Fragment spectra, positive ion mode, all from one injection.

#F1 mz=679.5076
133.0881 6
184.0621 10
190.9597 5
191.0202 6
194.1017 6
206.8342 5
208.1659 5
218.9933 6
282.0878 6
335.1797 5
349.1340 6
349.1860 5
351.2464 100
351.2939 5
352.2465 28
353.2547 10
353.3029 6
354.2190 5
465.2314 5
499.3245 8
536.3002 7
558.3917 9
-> Tentative composition C36H73NO8P+. What was isolated is the M+1 isotope of that ion. Estimated probability 0.66. Retention time: 468 s.

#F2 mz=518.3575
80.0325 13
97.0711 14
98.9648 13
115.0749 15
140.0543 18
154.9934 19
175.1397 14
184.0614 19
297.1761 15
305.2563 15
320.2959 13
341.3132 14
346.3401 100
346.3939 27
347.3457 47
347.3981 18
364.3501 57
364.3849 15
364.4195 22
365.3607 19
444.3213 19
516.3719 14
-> Tentative composition C27H53NO6P+. A better scan would help confirm this. Retention time: 473 s.

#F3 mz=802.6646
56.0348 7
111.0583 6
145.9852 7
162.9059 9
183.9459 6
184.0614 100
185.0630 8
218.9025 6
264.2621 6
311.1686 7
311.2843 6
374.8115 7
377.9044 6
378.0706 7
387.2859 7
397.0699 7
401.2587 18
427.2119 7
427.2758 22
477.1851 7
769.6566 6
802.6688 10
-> Tentatively the lipid PC O-38:1 (C46H92NO7P, [M+H]+). A better scan would help confirm this. Estimated probability 0.63. Retention time: 485 s.

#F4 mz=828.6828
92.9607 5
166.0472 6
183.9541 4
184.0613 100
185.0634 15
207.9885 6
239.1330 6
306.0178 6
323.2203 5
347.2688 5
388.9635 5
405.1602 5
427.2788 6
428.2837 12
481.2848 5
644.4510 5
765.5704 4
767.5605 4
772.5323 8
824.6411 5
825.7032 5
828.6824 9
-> Tentatively the lipid PC O-40:2 (C48H94NO7P, [M+H]+). A better scan would help confirm this. Estimated probability 0.64. Retention time: 488 s.
Peak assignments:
- m/z 828.6824 C48H95NO7P+ (precursor)
- m/z 347.2688 C19H40O3P+
- m/z 323.2203 C19H31O4+

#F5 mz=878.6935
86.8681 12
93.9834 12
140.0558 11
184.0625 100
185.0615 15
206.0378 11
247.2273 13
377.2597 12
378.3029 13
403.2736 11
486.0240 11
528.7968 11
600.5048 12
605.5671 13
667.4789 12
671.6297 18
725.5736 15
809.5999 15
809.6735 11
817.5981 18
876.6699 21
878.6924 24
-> Tentative composition C52H97NO7P+. A better scan would help confirm this. Some main peaks are unassigned, so the spectrum may be mixed. Retention time: 491 s.

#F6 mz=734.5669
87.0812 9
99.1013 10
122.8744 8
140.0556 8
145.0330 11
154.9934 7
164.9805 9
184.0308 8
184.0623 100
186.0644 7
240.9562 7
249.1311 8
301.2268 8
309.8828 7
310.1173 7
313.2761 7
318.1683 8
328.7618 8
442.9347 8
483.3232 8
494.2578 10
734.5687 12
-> Tentative composition C40H81NO8P+. Some main peaks are unassigned, so the spectrum may be mixed. Retention time: 494 s.

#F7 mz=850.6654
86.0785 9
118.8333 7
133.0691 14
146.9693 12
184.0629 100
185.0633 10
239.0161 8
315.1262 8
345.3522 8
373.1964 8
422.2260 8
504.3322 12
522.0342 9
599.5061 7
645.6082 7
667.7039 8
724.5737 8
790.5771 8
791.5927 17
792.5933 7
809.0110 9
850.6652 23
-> Tentatively the lipid PC O-40:2 (C48H94NO7P, [M+Na]+). Another ion of the same compound would help confirm this. Estimated probability 0.68. Retention time: 503 s.
Peak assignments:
- m/z 850.6652 C48H94NNaO7P+ (precursor)
- m/z 791.5927 C45H85NaO7P+ (C3H9N lost)
- m/z 345.3522 C25H45+

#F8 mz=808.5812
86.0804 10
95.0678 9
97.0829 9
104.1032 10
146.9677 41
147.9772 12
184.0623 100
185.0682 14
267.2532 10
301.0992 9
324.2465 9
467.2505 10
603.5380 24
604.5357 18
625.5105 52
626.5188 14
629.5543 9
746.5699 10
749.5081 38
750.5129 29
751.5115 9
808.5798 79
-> Tentative composition C44H84NNaO8P+. Class: Glycerophospholipids. Estimated probability 0.58. Retention time: 509 s.
Peak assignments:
- m/z 808.5798 C44H84NNaO8P+ (precursor)
- m/z 750.5129 C41H76NaO8P+•
- m/z 749.5081 C41H75NaO8P+ (C3H9N lost)
- m/z 629.5543 C41H73O4+
- m/z 467.2505 C23H41NaO6P+
- m/z 147.9772 CH4NNaO4P+

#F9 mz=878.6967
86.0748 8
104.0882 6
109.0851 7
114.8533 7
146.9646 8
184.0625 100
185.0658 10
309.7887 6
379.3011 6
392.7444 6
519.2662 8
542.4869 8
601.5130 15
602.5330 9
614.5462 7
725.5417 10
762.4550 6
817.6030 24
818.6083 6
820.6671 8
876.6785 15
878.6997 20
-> Tentative composition C52H97NO7P+. A better scan would help confirm this. Some main peaks are unassigned, so the spectrum may be mixed. Retention time: 518 s.

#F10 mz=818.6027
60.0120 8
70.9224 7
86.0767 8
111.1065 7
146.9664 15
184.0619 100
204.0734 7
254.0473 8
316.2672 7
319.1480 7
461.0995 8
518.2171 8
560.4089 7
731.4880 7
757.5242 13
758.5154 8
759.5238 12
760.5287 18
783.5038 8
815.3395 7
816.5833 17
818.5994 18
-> Tentative composition C48H85NO7P+. A better scan would help confirm this. Retention time: 521 s.

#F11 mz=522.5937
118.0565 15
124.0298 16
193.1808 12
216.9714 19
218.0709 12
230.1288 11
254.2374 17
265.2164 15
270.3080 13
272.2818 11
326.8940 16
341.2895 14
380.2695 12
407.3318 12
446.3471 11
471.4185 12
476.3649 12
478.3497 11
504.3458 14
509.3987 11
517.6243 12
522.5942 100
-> Tentative composition C36H76N+. A better scan would help confirm this. Some main peaks are unassigned, so the spectrum may be mixed. Retention time: 527 s.

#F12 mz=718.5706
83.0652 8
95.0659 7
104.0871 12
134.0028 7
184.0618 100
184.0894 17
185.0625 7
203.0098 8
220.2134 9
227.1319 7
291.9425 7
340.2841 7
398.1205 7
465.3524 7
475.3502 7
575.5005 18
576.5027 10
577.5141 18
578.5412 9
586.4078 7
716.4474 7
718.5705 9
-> Tentative composition C40H81NO7P+. A better scan would help confirm this. Retention time: 529 s.

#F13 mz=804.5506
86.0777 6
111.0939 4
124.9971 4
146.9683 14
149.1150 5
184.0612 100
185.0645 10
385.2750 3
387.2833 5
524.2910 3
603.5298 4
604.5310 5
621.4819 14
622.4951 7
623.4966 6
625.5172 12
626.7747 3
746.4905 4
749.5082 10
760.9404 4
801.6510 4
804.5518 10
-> Tentatively the lipid PC O-36:5;O (C44H80NO8P, [M+Na]+). Estimated probability 0.58. Retention time: 537 s.

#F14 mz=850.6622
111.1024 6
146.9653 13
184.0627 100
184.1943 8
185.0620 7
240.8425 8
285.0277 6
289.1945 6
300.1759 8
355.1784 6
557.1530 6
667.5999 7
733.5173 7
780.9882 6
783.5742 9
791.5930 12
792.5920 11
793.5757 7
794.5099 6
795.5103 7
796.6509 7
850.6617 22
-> Tentative composition C50H93NO7P+. A better scan would help confirm this. Some main peaks are unassigned, so the spectrum may be mixed. Retention time: 569 s.

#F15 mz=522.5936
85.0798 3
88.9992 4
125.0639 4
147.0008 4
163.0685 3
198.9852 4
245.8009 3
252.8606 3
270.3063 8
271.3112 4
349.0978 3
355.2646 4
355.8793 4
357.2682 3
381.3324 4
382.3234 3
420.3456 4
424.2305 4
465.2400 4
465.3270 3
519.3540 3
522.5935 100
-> Tentative composition C36H76N+. A better scan would help confirm this. Retention time: 571 s.

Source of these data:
Organism: Homo sapiens
MS platform: maXis
Sample metadata: method: C18 reversed-phase, positive ESI, maXis qTOF; material: sputum
Study: Cross Sectional CF Sputum Samples
